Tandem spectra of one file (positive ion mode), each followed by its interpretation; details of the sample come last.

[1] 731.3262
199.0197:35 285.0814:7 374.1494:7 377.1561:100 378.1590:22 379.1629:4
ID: Tentative composition C36H52NaO14+. Elutes at 4.2 min.
Peak assignments: 199.0197 C6H8NaO6+; 285.0814 C9H17O10+

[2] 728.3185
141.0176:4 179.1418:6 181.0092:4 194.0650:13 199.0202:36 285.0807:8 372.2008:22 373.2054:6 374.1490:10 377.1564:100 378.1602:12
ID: Tentative formulas, best first: C45H46NO8+ 0.15. Elutes at 4.2 min.

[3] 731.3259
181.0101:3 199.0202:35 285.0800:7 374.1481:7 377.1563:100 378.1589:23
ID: Tentative composition C36H52NaO14+. Elutes at 4.2 min.
Peak assignments: 285.0800 C9H17O10+

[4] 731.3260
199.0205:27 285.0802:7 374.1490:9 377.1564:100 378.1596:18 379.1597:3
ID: Tentative composition C36H52NaO14+. Elutes at 4.2 min.
Peak assignments: 285.0802 C9H17O10+

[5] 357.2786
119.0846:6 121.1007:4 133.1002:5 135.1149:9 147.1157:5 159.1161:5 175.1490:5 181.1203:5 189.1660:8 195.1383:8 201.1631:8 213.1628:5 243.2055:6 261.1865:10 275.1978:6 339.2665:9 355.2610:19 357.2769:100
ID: The ion is C24H37O2+. Elutes at 4.2 min.
Peak assignments: 119.0846 C9H11+; 121.1007 C9H13+; 133.1002 C10H13+; 135.1149 C10H15+; 147.1157 C11H15+; 159.1161 C12H15+ loss of C12H22O2; 181.1203 C11H17O2+ loss of C13H20; 195.1383 C12H19O2+ loss of C12H18; 201.1631 C15H21+ loss of C9H16O2; 213.1628 C16H21+ loss of C8H16O2; 275.1978 C18H27O2+ loss of C6H10; 339.2665 C24H35O+ loss of H2O; 357.2769 C24H37O2+ precursor

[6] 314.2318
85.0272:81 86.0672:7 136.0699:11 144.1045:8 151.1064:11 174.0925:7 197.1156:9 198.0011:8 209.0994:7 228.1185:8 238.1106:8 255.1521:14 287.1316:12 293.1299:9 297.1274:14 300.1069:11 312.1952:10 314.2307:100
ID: Tentative composition C17H32NO4+. Elutes at 4.2 min.

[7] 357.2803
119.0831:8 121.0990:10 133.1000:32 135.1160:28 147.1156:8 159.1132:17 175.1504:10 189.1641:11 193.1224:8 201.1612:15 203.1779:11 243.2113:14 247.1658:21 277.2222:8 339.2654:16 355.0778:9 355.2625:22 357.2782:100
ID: Tentative composition C24H37O2+. Likely class: Steroids and steroid derivatives. Elutes at 4.2 min.
Peak assignments: 119.0831 C9H11+; 121.0990 C9H13+; 133.1000 C10H13+; 135.1160 C10H15+; 147.1156 C11H15+; 193.1224 C12H17O2+ loss of C12H20; 201.1612 C15H21+ loss of C9H16O2; 203.1779 C15H23+ loss of C9H14O2; 247.1658 C16H23O2+ loss of C8H14; 339.2654 C24H35O+ loss of H2O; 357.2782 C24H37O2+ precursor

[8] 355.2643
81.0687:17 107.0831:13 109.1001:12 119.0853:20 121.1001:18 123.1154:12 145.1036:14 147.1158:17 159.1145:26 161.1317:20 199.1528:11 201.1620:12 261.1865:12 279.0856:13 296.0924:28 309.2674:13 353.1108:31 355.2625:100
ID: The ion is C24H35O2+. This scan alone may not settle the call. Elutes at 4.2 min.

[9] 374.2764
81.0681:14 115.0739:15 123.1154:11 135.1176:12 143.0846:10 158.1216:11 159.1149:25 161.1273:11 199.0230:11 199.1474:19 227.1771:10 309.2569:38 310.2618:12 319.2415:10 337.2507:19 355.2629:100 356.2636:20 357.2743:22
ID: By mass alone: 143.0846 C11H11+. Elutes at 4.3 min.

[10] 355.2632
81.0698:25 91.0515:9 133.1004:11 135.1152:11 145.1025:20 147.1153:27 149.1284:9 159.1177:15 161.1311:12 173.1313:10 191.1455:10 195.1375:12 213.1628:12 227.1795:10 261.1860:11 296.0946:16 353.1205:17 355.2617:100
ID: Tentative composition C24H35O2+. Elutes at 4.3 min.

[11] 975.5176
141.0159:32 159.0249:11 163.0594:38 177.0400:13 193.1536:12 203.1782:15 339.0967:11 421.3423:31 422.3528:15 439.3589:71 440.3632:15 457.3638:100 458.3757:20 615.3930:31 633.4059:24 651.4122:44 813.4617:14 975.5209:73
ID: Neutral losses: C6H10O5 to 813.4617, C12H20O10 to 651.4122. Elutes at 4.3 min.

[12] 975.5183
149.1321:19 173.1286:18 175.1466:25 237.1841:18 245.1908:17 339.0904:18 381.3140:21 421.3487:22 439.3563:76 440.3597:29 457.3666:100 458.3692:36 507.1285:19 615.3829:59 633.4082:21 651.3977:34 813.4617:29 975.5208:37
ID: Tentative composition C48H79O20+. Elutes at 4.3 min.
Peak assignments: 149.1321 C11H17+; 175.1466 C13H19+; 237.1841 C15H25O2+; 339.0904 C12H19O11+; 381.3140 C27H41O+; 421.3487 C23H49O6+; 439.3563 C30H47O2+; 457.3666 C30H49O3+; 615.3829 C36H55O8+

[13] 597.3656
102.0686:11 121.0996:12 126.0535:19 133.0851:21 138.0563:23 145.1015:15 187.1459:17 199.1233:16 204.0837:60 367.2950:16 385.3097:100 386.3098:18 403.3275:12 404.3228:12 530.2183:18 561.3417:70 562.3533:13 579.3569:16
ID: The ion is C32H53O10+. This scan alone may not settle the call. Elutes at 4.3 min.
Peak assignments: 121.0996 C9H13+; 133.0851 C6H13O3+; 145.1015 C11H13+; 187.1459 C14H19+; 367.2950 C26H39O+; 385.3097 C26H41O2+; 561.3417 C32H49O8+ loss of 2 H2O

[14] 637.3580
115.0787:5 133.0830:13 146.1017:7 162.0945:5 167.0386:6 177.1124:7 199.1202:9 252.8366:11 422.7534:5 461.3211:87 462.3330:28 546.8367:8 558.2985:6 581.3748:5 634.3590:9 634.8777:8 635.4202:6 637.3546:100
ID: C32H54NaO11+; most likely C32H54O11 as [M+Na]+. No structure assigned. Another ion of the same compound would help confirm this. Elutes at 4.3 min.
Peak assignments: 177.1124 C8H17O4+; 637.3546 C32H54NaO11+ precursor

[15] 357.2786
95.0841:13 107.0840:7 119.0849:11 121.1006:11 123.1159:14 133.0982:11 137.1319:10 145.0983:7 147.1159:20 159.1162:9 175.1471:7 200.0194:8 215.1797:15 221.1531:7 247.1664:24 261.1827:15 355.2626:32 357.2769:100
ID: The ion is C24H37O2+. Elutes at 4.3 min.
Peak assignments: 95.0841 C7H11+; 107.0840 C8H11+; 119.0849 C9H11+; 121.1006 C9H13+; 123.1159 C9H15+; 137.1319 C10H17+; 147.1159 C11H15+; 159.1162 C12H15+ loss of C12H22O2; 175.1471 C13H19+ loss of C11H18O2; 215.1797 C16H23+ loss of C8H14O2; 221.1531 C14H21O2+ loss of C10H16; 247.1664 C16H23O2+ loss of C8H14; 261.1827 C17H25O2+ loss of C7H12; 357.2769 C24H37O2+ precursor
Possible structures (probability): Isodeoxycholic acid, CC(CCC(=O)O)C1CCC2C3C(O)CC4CCCCC4(C)C3CC(O)C12C as [M+H-2H2O]+: 0.04; Deoxycholic acid, CC(CCC(=O)O)C1CCC2C3CCC4CC(O)CCC4(C)C3CC(O)C12C as [M+H-2H2O]+: 0.04; CC(CCC(=O)O)C1CCC2C3=CCC4CCCCC4(C)C3CC(O)C21C as [M+H-H2O]+ (in silico): 0.03; none of these: 0.89

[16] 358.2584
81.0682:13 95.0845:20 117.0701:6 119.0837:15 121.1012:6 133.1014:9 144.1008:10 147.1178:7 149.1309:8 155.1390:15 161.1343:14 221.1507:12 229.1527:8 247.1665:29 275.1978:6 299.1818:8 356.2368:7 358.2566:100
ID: Neutral losses: C3H9N to 299.1818. By mass alone: 121.1012 C9H13+. Elutes at 4.3 min.

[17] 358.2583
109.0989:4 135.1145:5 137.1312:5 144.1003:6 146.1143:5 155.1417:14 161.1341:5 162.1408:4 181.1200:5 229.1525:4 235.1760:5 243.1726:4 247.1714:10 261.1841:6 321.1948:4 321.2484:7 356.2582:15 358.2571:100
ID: Not annotated. Elutes at 4.4 min.

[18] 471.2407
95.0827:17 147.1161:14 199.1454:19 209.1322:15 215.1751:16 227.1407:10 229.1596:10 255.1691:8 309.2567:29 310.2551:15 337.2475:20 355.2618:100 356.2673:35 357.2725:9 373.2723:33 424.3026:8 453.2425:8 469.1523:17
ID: Tentative composition C24H39O7S+. Likely class: Steroids and steroid derivatives. Elutes at 4.4 min.
Peak assignments: 147.1161 C11H15+; 199.1454 C15H19+; 227.1407 C16H19O+; 229.1596 C13H25OS+; 355.2618 C21H39O2S+ loss of C3O5; 373.2723 C24H37O3+ loss of H2O4S

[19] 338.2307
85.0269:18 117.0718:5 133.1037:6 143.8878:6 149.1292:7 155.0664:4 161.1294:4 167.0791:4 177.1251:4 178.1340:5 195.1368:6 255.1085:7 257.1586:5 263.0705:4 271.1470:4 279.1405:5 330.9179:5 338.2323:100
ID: Tentative composition C19H32NO4+. Elutes at 4.4 min.

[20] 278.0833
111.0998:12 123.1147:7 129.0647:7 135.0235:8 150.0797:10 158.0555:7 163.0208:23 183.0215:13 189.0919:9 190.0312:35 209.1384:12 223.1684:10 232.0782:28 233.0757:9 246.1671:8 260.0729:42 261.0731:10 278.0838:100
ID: Tentative composition C14H16NO3S+. Elutes at 4.4 min.

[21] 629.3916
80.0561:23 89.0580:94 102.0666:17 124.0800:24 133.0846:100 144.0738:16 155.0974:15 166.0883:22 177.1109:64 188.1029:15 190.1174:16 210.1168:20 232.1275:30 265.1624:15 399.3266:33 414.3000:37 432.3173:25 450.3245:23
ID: C33H57O11+; most likely C33H56O11 as [M+H]+. No structure assigned. Likely class: Steroids and steroid derivatives. This scan alone may not settle the call. Elutes at 4.4 min.
Peak assignments: 89.0580 C4H9O2+; 133.0846 C6H13O3+; 177.1109 C8H17O4+; 265.1624 C12H25O6+

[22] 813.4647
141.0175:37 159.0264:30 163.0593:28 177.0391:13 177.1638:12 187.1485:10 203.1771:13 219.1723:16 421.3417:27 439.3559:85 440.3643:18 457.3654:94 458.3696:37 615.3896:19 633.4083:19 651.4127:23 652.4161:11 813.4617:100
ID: Tentatively Kudzusaponin SA1, CC1(C)CC2C3=CCC4C5(C)CCC(OC6OC(C(=O)O)C(O)C(O)C6OC6OC(CO)C(O)C(O)C6O)C(C)(CO)C5CCC4(C)C3(C)CCC2(C)C(O)C1O or a related isomer (C42H68O15, [M+H]+). Elutes at 4.4 min.
Peak assignments: 141.0175 C6H5O4+; 159.0264 C6H7O5+; 163.0593 C6H11O5+; 177.0391 C6H9O6+; 177.1638 C13H21+; 203.1771 C15H23+; 219.1723 C15H23O+; 421.3417 C30H45O+; 439.3559 C30H47O2+; 457.3654 C30H49O3+; 633.4083 C40H57O6+ loss of C2H12O9; 813.4617 C42H69O15+ precursor
Possible structures for C42H68O15 [M+H]+ (probability): Kudzusaponin SA1, CC1(C)CC2C3=CCC4C5(C)CCC(OC6OC(C(=O)O)C(O)C(O)C6OC6OC(CO)C(O)C(O)C6O)C(C)(CO)C5CCC4(C)C3(C)CCC2(C)C(O)C1O: 0.35; CC1(CO)CCC2(CO)C(O)CC3(C)C(=CCC4C5(C)CCC(OC6OC(C(=O)O)C(O)C(OC7OC(CO)C(O)C(O)C7O)C6O)C(C)(C)C5CCC43C)C2C1: 0.04; CC1(CO)CC(O)C2(C)CCC3(C)C(=CCC4C5(C)CCC(OC6OC(C(=O)O)C(O)C(O)C6OC6OC(CO)C(O)C(O)C6O)C(C)(CO)C5CCC43C)C2C1: 0.04; none of these: 0.57

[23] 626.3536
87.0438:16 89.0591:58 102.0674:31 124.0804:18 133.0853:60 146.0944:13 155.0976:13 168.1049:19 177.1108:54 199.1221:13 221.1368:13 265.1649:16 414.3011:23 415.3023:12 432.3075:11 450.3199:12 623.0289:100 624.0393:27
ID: C32H52NO11+; most likely C32H51NO11 as [M+H]+. No structure assigned. Likely class: Steroids and steroid derivatives. This scan alone may not settle the call. Elutes at 4.4 min.
Peak assignments: 87.0438 C4H7O2+; 89.0591 C4H9O2+; 133.0853 C6H13O3+; 146.0944 C10H12N+; 177.1108 C8H17O4+; 221.1368 C10H21O5+; 415.3023 C23H43O6+; 432.3075 C26H42NO4+ loss of C6H10O7; 450.3199 C26H44NO5+ loss of C6H8O6
Possible structures for C32H51NO11 [M+H]+ (probability): Glycochenodeoxycholic acid 3-glucuronide, CC(CCC(=O)NCC(=O)O)C1CCC2C3C(O)CC4CC(OC5OC(C(=O)O)C(O)C(O)C5O)CCC4(C)C3CCC12C: 0.19; CC(CCC(=O)NCC(=O)O)C1CCC2C3CCC4CC(OC5OC(C(=O)O)C(O)C(O)C5O)CCC4(C)C3CC(O)C12C (in silico): 0.06; none of these: 0.75

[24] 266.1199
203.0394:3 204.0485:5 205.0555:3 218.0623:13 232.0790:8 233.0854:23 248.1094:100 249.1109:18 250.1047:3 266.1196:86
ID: C14H20NO2S+; most likely C14H19NO2S as [M+H]+. No structure assigned. Elutes at 4.4 min.
Peak assignments: 218.0623 C12H12NOS+ loss of C2H8O; 232.0790 C13H14NOS+ loss of CH6O; 248.1094 C14H18NOS+ loss of H2O; 266.1196 C14H20NO2S+ precursor

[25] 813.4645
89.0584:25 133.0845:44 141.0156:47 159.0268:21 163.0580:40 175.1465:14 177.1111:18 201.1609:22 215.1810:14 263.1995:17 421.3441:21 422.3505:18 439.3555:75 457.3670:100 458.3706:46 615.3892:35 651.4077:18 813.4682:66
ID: Neutral losses: C6H10O5 to 651.4077. By mass alone: 89.0584 C4H9O2+. Often a marker: 89.0584 (polyethylene glycol unit); isomers are possible. Elutes at 4.4 min.

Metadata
Organism: Homo sapiens
Acquired on: maXis
Study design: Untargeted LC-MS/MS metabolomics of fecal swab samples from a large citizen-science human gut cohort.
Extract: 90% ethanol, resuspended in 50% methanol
Clinical group: unhealthy (not otherwise specified)
Material: feces
Data set: AmericanGut3K dataset
Tags: Fecal
Accession: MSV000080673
